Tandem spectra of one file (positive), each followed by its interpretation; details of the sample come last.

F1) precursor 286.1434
55.055 / 3 | 70.065 / 3 | 72.081 / 100 "C4H10N+" | 86.097 / 7 "C5H12N+" | 107.049 / 5 "C7H7O+ loss of C10H13NO2" | 118.086 / 8 "C5H12NO2+ loss of C12H8O" | 121.065 / 22 "C8H9O+ loss of C9H11NO2" | 138.091 / 7 "C8H12NO+ loss of C9H8O2" | 142.123 / 51 | 170.118 / 24 "C9H16NO2+ loss of C8H4O" | 259.076 / 4 | 268.227 / 4 | 286.144 / 4 "C17H20NO3+ precursor"
Result: Ion C17H20NO3+, likely [M+H]+ of C17H19NO3; structure open. Estimated probability 0.78. RT 2.4 min.

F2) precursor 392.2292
60.056 / 11 | 70.065 / 19 "C4H8N+" | 72.081 / 63 "C4H10N+" | 86.097 / 76 "C5H12N+" | 113.060 / 7 "C6H9O2+" | 115.087 / 5 "C5H11N2O+" | 116.071 / 18 "C5H10NO2+" | 120.081 / 17 "C8H10N+" | 131.070 / 6 "C6H11O3+" | 141.102 / 11 "C7H13N2O+" | 149.024 / 34 "C8H5O3+" | 150.027 / 6 | 155.118 / 21 "C8H15N2O+" | 158.093 / 17 "C6H12N3O2+" | 166.086 / 10 "C9H12NO2+" | 175.119 / 64 "C6H15N4O2+" | 183.113 / 19 "C9H15N2O2+" | 190.123 / 50 "C12H16NO+" | 200.140 / 100 "C9H18N3O2+ loss of C10H12N2O2" | 218.118 / 15 "C13H16NO2+ loss of C6H14N4O2" | 228.135 / 17 "C10H18N3O3+ loss of C9H12N2O" | 392.230 / 91 "C19H30N5O4+ precursor"
Result: Tentative composition C19H30N5O4+. Estimated probability 0.58. RT 2.1 min.
Chance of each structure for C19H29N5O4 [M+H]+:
CC(C)C(=O)NC(Cc1ccccc1)C(=O)NC(CCCN=C(N)N)C(=O)O (in silico): 0.11
none of these: 0.89

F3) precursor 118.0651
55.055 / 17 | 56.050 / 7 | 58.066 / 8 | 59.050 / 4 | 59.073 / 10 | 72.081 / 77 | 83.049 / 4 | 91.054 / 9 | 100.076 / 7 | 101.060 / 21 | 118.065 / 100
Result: Ion formula C8H8N+; adduct and structure open. Possibly formed in the source. RT 2.2 min.

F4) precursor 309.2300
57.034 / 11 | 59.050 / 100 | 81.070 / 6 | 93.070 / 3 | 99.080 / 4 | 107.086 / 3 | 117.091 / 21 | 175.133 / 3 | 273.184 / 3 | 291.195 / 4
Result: Fragments with one fitting formula: 81.070 C6H9+, 59.050 C3H7O+, 57.034 C3H5O+. No confident formula. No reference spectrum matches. RT 2.5 min.

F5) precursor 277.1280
69.034 / 100 "C4H5O+" | 87.044 / 97 "C4H7O2+ loss of C8H14O5" | 105.055 / 28 "C4H9O3+ loss of C8H12O4" | 155.070 / 11 "C8H11O3+ loss of C4H10O4" | 173.081 / 7 "C8H13O4+ loss of C4H8O3" | 182.154 / 9 | 191.092 / 3 | 200.165 / 19 | 201.168 / 5
Result: [M+H]+ of C12H20O7, probably 3R-[3R-(3R-Hydroxybutyryloxy)-butyryloxy)buteric acid, CC(O)CC(=O)OC(C)CC(=O)OC(C)CC(=O)O. Likely class: Carboxylic acids and derivatives. Estimated probability 0.75. RT 2.3 min.
Chance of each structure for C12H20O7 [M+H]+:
3R-[3R-(3R-Hydroxybutyryloxy)-butyryloxy)buteric acid, CC(O)CC(=O)OC(C)CC(=O)OC(C)CC(=O)O: 0.75
none of these: 0.25

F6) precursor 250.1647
59.050 / 49 "C3H7O+ loss of C8H17NO4" | 70.066 / 18 | 72.081 / 36 | 81.070 / 20 "C6H9+ loss of C5H15NO5" | 86.097 / 48 | 87.044 / 43 "C4H7O2+ loss of C7H17NO3" | 95.086 / 43 "C7H11+ loss of C4H13NO5" | 101.060 / 70 "C5H9O2+ loss of C6H15NO3" | 105.070 / 16 "C8H9+ loss of C3H15NO5" | 119.070 / 68 "C5H11O3+ loss of C6H13NO2" | 121.065 / 75 "C8H9O+ loss of C3H15NO4" | 146.060 / 100 | 150.092 / 21 "C9H12NO+ loss of C2H12O4" | 160.076 / 40 | 174.056 / 44 | 179.030 / 18 | 190.050 / 36 | 190.085 / 18 | 205.170 / 21 | 215.128 / 21 "C11H19O4+ loss of H2O + NH3" | 232.098 / 32 | 233.165 / 46
Result: Tentative composition C11H24NO5+. This scan alone may not settle the call. Estimated probability 0.81. RT 2.1 min.

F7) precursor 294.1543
69.034 / 100 "C4H5O+" | 87.044 / 95 "C4H7O2+" | 105.055 / 37 "C4H9O3+ loss of C8H15NO4" | 155.070 / 28 "C8H11O3+ loss of C4H13NO4" | 173.081 / 28 "C8H13O4+ loss of C4H11NO3" | 191.092 / 19 "C8H15O5+ loss of C4H9NO2" | 259.117 / 4
Result: [M+NH4]+ of C12H20O7, probably 3R-[3R-(3R-Hydroxybutyryloxy)-butyryloxy)buteric acid, CC(O)CC(=O)OC(C)CC(=O)OC(C)CC(=O)O. Estimated probability 0.71. RT 2.2 min.
Chance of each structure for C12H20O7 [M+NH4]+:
3R-[3R-(3R-Hydroxybutyryloxy)-butyryloxy)buteric acid, CC(O)CC(=O)OC(C)CC(=O)OC(C)CC(=O)O: 0.71
2-[3-(4-hydroxybutanoyloxy)butanoyloxy]butanoic acid, CCC(OC(=O)CC(C)OC(=O)CCCO)C(=O)O: 0.04
none of these: 0.25

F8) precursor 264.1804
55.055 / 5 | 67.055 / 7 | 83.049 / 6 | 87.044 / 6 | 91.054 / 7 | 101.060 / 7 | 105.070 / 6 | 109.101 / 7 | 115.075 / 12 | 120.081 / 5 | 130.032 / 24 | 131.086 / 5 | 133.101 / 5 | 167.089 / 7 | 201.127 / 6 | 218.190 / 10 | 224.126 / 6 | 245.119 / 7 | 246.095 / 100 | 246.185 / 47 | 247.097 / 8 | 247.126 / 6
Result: Ion formula C12H26NO5+; adduct and structure open. This scan alone may not settle the call. Some main peaks are unassigned, so the spectrum may be mixed. RT 2.4 min.

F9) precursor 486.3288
70.065 / 6 "C4H8N+" | 100.112 / 100 "C6H14N+" | 115.087 / 35 "C5H11N2O+" | 228.134 / 11 "C10H18N3O3+" | 259.202 / 8 "C13H27N2O3+" | 337.223 / 4 "C17H29N4O3+ loss of C6H15NO3" | 355.234 / 18 "C17H31N4O4+ loss of C6H13NO2"
Result: Ion C23H44N5O6+, likely [M+H]+ of C23H43N5O6; structure open. Likely class: Carboxylic acids and derivatives. Estimated probability 0.82. RT 2.0 min.

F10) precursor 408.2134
72.081 / 10 "C4H10N+" | 84.045 / 7 "C4H6NO+" | 86.097 / 100 "C5H12N+" | 99.092 / 20 "C5H11N2+" | 102.055 / 12 "C4H8NO2+" | 120.081 / 41 "C8H10N+" | 132.102 / 13 "C6H14NO2+" | 136.076 / 29 "C8H10NO+" | 141.114 / 3 | 160.043 / 3 | 166.086 / 25 "C9H12NO2+" | 190.123 / 8 "C12H16NO+" | 197.129 / 11 "C10H17N2O2+" | 215.139 / 43 "C10H19N2O3+ loss of C10H11NO3" | 231.113 / 13 "C13H15N2O2+ loss of C7H15NO4" | 243.134 / 22 "C11H19N2O4+ loss of C9H11NO2" | 249.124 / 7 "C13H17N2O3+ loss of C7H13NO3" | 249.160 / 15 "C14H21N2O2+ loss of C6H9NO4" | 277.119 / 9 "C14H17N2O4+ loss of C6H13NO2" | 358.224 / 12 | 376.235 / 14
Result: Tentatively Glu-Ile-Phe, CCC(C)C(NC(=O)C(N)CCC(=O)O)C(=O)NC(Cc1ccccc1)C(=O)O or a related isomer (C20H29N3O6, [M+H]+). Likely class: Polypeptides. Estimated probability 0.52. RT 2.1 min.
Chance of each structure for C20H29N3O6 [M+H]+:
Glu-Ile-Phe, CCC(C)C(NC(=O)C(N)CCC(=O)O)C(=O)NC(Cc1ccccc1)C(=O)O: 0.14
Glu-Leu-Phe, CC(C)CC(NC(=O)C(N)CCC(=O)O)C(=O)NC(Cc1ccccc1)C(=O)O: 0.03
none of these: 0.83

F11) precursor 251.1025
67.055 / 19 "C5H7+ loss of C7H8N2O4" | 81.070 / 26 "C6H9+ loss of C6H6N2O4" | 91.054 / 19 "C7H7+ loss of C5H8N2O4" | 93.070 / 26 "C7H9+ loss of C5H6N2O4" | 94.065 / 31 "C6H8N+ loss of C6H7NO4" | 102.055 / 63 "C4H8NO2+ loss of C8H7NO2" | 105.070 / 25 "C8H9+ loss of C4H6N2O4" | 107.085 / 31 "C8H11+ loss of C4H4N2O4" | 109.065 / 16 "C7H9O+ loss of C5H6N2O3" | 109.101 / 81 "C8H13+ loss of C4H2N2O4" | 130.050 / 28 "C5H8NO3+ loss of C7H7NO" | 133.101 / 100 "C10H13+ loss of C2H2N2O4" | 141.127 / 39 | 146.061 / 35 "C9H8NO+ loss of C3H7NO3" | 151.112 / 72 "C10H15O+ loss of C2N2O3" | 161.071 / 28 "C9H9N2O+ loss of C3H6O3" | 169.122 / 52 | 174.055 / 24 "C10H8NO2+ loss of C2H7NO2" | 177.048 / 26 | 215.128 / 48 | 232.170 / 22 | 233.168 / 23
Result: Ion C12H15N2O4+, likely [M+H]+ of C12H14N2O4; structure open. Likely class: Carboxylic acids and derivatives. This scan alone may not settle the call. Estimated probability 0.92. RT 2.3 min.
Chance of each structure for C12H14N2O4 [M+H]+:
methyl 4-(2-aminophenyl)-2-formamido-4-oxobutanoate, COC(=O)C(CC(=O)c1ccccc1N)NC=O: 0.31
none of these: 0.69

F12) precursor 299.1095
69.034 / 7 "C4H5O+" | 83.049 / 2 "C5H7O+" | 85.029 / 2 "C4H5O2+" | 107.086 / 5 "C8H11+ loss of C4H9NaO7" | 111.044 / 2 "C6H7O2+ loss of C6H13NaO5" | 127.037 / 4 "C4H8NaO3+ loss of C8H12O4" | 129.055 / 4 "C6H9O3+ loss of C6H11NaO4" | 135.081 / 8 "C9H11O+ loss of C3H9NaO6" | 147.065 / 2 "C6H11O4+ loss of C6H9NaO3" | 195.063 / 23 "C8H12NaO4+ loss of C4H8O3" | 213.074 / 37 "C8H14NaO5+ loss of C4H6O2" | 214.077 / 2 | 299.110 / 100 "C12H20NaO7+ precursor"
Result: [M+Na]+ of C12H20O7, probably 3R-[3R-(3R-Hydroxybutyryloxy)-butyryloxy)buteric acid, CC(O)CC(=O)OC(C)CC(=O)OC(C)CC(=O)O. Estimated probability 0.71. RT 2.2 min.
Chance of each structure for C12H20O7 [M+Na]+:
3R-[3R-(3R-Hydroxybutyryloxy)-butyryloxy)buteric acid, CC(O)CC(=O)OC(C)CC(=O)OC(C)CC(=O)O: 0.71
none of these: 0.29

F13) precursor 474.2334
70.065 / 5 "C4H8N+" | 81.070 / 11 "C6H9+" | 84.081 / 10 "C5H10N+" | 86.097 / 23 "C5H12N+" | 99.044 / 8 "C5H7O2+" | 102.091 / 10 "C5H12NO+" | 115.039 / 7 "C5H7O3+" | 123.117 / 34 "C9H15+" | 159.065 / 8 "C7H11O4+" | 203.055 / 23 "C8H11O6+" | 213.124 / 4 | 216.123 / 29 "C10H18NO4+" | 220.082 / 4 "C8H14NO6+" | 260.113 / 100 "C11H18NO6+" | 261.116 / 4 | 286.128 / 4 | 474.234 / 36 "C22H36NO10+ precursor"
Result: Tentative composition C22H36NO10+. Estimated probability 0.70. RT 2.0 min.

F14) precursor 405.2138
60.045 / 12 "C2H6NO+" | 70.065 / 4 | 72.081 / 8 "C4H10N+" | 85.040 / 9 "C3H5N2O+" | 86.097 / 17 "C5H12N+" | 115.050 / 62 "C4H7N2O2+" | 130.065 / 13 "C9H8N+" | 132.081 / 64 "C9H10N+" | 132.102 / 4 | 158.084 / 6 | 159.092 / 31 "C10H11N2+" | 169.076 / 5 "C11H9N2+" | 170.060 / 7 "C11H8NO+" | 183.092 / 10 "C12H11N2+" | 187.087 / 80 "C11H11N2O+" | 201.103 / 5 "C12H13N2O+" | 229.097 / 7 "C13H13N2O2+ loss of C7H16N2O3" | 246.124 / 100 "C13H16N3O2+ loss of C7H13NO3" | 247.127 / 4 | 274.118 / 60 "C14H16N3O3+ loss of C6H13NO2" | 301.155 / 9 "C17H21N2O3+ loss of C3H8N2O2" | 318.181 / 5 "C17H24N3O3+ loss of C3H5NO2"
Result: Tentatively CCC(C)C(NC(=O)C(Cc1c[nH]c2ccccc12)NC(=O)C(N)CO)C(=O)O or a related isomer (C20H28N4O5, [M+H]+). Likely class: Carboxylic acids and derivatives. Estimated probability 0.52. RT 2.3 min.
Chance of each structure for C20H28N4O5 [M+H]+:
CCC(C)C(NC(=O)C(Cc1c[nH]c2ccccc12)NC(=O)C(N)CO)C(=O)O: 0.14
CC(C)CC(NC(=O)C(Cc1c[nH]c2ccccc12)NC(=O)C(N)CO)C(=O)O: 0.10
none of these: 0.76

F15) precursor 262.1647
70.065 / 6 "C4H8N+ loss of C8H16O5" | 72.045 / 4 | 81.070 / 4 "C6H9+ loss of C6H15NO5" | 84.081 / 4 | 86.097 / 6 "C5H12N+ loss of C7H12O5" | 95.086 / 3 | 100.039 / 28 "C4H6NO2+ loss of C8H18O3" | 118.065 / 4 "C8H8N+ loss of C4H16O5" | 120.081 / 5 "C8H10N+ loss of C4H14O5" | 121.065 / 4 "C8H9O+ loss of C4H15NO4" | 121.101 / 4 "C9H13+ loss of C3H11NO5" | 130.065 / 6 "C9H8N+ loss of C3H16O5" | 158.060 / 4 | 174.055 / 3 | 175.087 / 10 | 182.154 / 48 "C11H20NO+ loss of CH4O4" | 200.165 / 100 "C11H22NO2+ loss of CH2O3" | 201.168 / 4 | 217.098 / 11 | 244.191 / 11
Result: Tentative composition C12H24NO5+. Estimated probability 0.70. RT 2.1 min.

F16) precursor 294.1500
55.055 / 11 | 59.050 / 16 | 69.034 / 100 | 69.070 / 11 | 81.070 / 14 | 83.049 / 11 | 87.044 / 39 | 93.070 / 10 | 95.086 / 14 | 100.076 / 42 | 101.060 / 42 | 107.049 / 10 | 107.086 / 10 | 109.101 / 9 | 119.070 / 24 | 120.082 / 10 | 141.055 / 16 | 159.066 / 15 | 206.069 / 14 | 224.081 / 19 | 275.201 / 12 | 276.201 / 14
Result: Fragments with one fitting formula: 120.082 C8H10N+, 119.070 C5H11O3+, 109.101 C8H13+, 107.086 C8H11+, 95.086 C7H11+, 93.070 C7H9+, 87.044 C4H7O2+, 83.049 C5H7O+, 81.070 C6H9+, 69.070 C5H9+, 69.034 C4H5O+, 59.050 C3H7O+, 55.055 C4H7+. Tentative formulas, best first: C19H20NO2+, score 0.13. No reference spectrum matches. RT 2.5 min.

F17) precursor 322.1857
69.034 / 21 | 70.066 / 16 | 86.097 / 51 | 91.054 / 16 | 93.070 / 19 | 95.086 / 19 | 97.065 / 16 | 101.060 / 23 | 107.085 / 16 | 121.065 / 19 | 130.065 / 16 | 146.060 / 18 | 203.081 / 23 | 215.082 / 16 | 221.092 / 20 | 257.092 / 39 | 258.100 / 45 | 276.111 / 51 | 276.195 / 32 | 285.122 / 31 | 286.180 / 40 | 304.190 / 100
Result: Ion formula C14H28NO7+; adduct and structure open. This scan alone may not settle the call. RT 2.4 min.

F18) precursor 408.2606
72.081 / 13 "C4H10N+" | 84.045 / 7 "C4H6NO+" | 86.097 / 100 "C5H12N+" | 99.092 / 23 "C5H11N2+" | 102.055 / 11 "C4H8NO2+" | 120.081 / 42 "C8H10N+" | 132.102 / 14 "C6H14NO2+" | 136.076 / 23 "C8H10NO+" | 141.113 / 4 | 160.043 / 4 | 166.086 / 19 "C9H12NO2+" | 186.091 / 4 | 190.123 / 11 "C12H16NO+" | 197.129 / 9 "C10H17N2O2+" | 215.139 / 42 "C10H19N2O3+ loss of C10H15N3O" | 231.113 / 16 "C13H15N2O2+ loss of C7H19N3O2" | 243.134 / 21 "C11H19N2O4+ loss of C9H15N3" | 249.124 / 8 "C13H17N2O3+ loss of C7H17N3O" | 249.160 / 11 "C14H21N2O2+ loss of C6H13N3O2" | 277.118 / 10 "C14H17N2O4+ loss of C6H17N3" | 358.224 / 14 "C19H28N5O2+ loss of CH6O2" | 376.235 / 18 "C19H30N5O3+ loss of CH4O"
Result: Tentative composition C20H34N5O4+. Likely class: Carboxylic acids and derivatives. Estimated probability 0.55. RT 2.1 min.

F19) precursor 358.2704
58.042 / 4 | 69.070 / 3 | 72.081 / 4 | 73.029 / 16 "C3H5O2+" | 80.055 / 12 | 84.081 / 4 | 86.097 / 100 "C5H12N+" | 87.044 / 6 "C4H7O2+" | 89.060 / 74 | 90.063 / 5 | 102.068 / 10 | 124.081 / 5 | 130.086 / 4 | 133.086 / 37 | 134.089 / 4 | 155.099 / 5 | 177.112 / 13 | 199.181 / 38 "C11H23N2O+ loss of C7H13NO3" | 227.176 / 15 "C12H23N2O2+ loss of C6H13NO2" | 245.186 / 7 "C12H25N2O3+ loss of C6H11NO"
Result: Ion C18H36N3O4+, likely [M+H]+ of C18H35N3O4; structure open. This scan alone may not settle the call. Estimated probability 0.88. RT 2.2 min.
Chance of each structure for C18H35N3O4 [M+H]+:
Leu-leu-leu, CC(C)CC(N)C(=O)NC(CC(C)C)C(=O)NC(CC(C)C)C(=O)O: 0.12
Ile-Ile-Ile, CCC(C)C(N)C(=O)NC(C(=O)NC(C(=O)O)C(C)CC)C(C)CC: 0.03
none of these: 0.85

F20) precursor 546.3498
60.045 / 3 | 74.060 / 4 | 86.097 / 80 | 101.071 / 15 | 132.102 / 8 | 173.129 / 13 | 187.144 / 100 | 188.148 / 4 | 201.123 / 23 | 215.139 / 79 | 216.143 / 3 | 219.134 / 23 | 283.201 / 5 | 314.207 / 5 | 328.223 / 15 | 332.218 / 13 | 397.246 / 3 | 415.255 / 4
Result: Ion formula C24H52NO12+; adduct and structure open. This scan alone may not settle the call. Some main peaks are unassigned, so the spectrum may be mixed. RT 2.4 min.

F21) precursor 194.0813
94.065 / 48 "C6H8N+ loss of C4H4O3" | 101.023 / 8 "C4H5O3+ loss of C6H7N" | 130.065 / 20 "C9H8N+ loss of CH2O2 + H2O" | 148.076 / 100 "C9H10NO+ loss of CH2O2" | 149.079 / 5 | 176.071 / 25 "C10H10NO2+ loss of H2O"
Result: [M+H]+ of C10H11NO3; best candidate, uncertain: 4-Anilino-4-oxobutanoic acid, O=C(O)CCC(=O)Nc1ccccc1. Estimated probability 0.56. RT 2.3 min.
Chance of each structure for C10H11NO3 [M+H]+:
4-Anilino-4-oxobutanoic acid, O=C(O)CCC(=O)Nc1ccccc1: 0.56
none of these: 0.44

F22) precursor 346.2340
72.081 / 6 "C4H10N+" | 74.060 / 7 "C3H8NO+" | 81.070 / 4 "C6H9+" | 86.097 / 47 "C5H12N+" | 95.086 / 11 "C7H11+" | 101.061 / 5 "C5H9O2+" | 101.071 / 20 "C4H9N2O+" | 107.086 / 4 | 118.086 / 21 "C5H12NO2+" | 121.065 / 9 "C8H9O+" | 123.080 / 5 "C8H11O+" | 130.123 / 26 "C7H16NO+" | 137.060 / 8 "C8H9O2+" | 140.107 / 9 "C8H14NO+" | 142.123 / 4 "C8H16NO+" | 156.139 / 8 "C9H18NO+ loss of C7H14N2O4" | 158.118 / 31 "C8H16NO2+ loss of C8H16N2O3" | 184.134 / 5 "C10H18NO2+ loss of C6H14N2O3" | 187.144 / 100 "C9H19N2O2+ loss of C7H13NO3" | 215.139 / 26 "C10H19N2O3+ loss of C6H13NO2" | 245.186 / 7 "C12H25N2O3+ loss of C4H7NO2" | 328.250 / 10
Result: Tentative composition C16H32N3O5+. Estimated probability 0.53. RT 2.4 min.
Chance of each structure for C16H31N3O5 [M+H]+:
Thr-Ile-Ile, CCC(C)C(NC(=O)C(NC(=O)C(N)C(C)O)C(C)CC)C(=O)O: 0.22
Thr-Leu-Ile, CCC(C)C(NC(=O)C(CC(C)C)NC(=O)C(N)C(C)O)C(=O)O: 0.10
Thr-Ile-Leu, CCC(C)C(NC(=O)C(N)C(C)O)C(=O)NC(CC(C)C)C(=O)O: 0.06
Thr-Leu-Leu, CC(C)CC(NC(=O)C(CC(C)C)NC(=O)C(N)C(C)O)C(=O)O: 0.04
none of these: 0.58

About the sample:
Source given for the study: environmental samples
Acquired on: Q Exactive
Study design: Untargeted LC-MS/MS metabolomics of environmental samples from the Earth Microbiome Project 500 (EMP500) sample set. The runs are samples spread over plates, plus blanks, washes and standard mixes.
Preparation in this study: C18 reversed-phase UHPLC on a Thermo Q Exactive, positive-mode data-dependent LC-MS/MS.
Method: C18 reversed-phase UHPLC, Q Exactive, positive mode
Dataset: EMP 500 Metabolomics
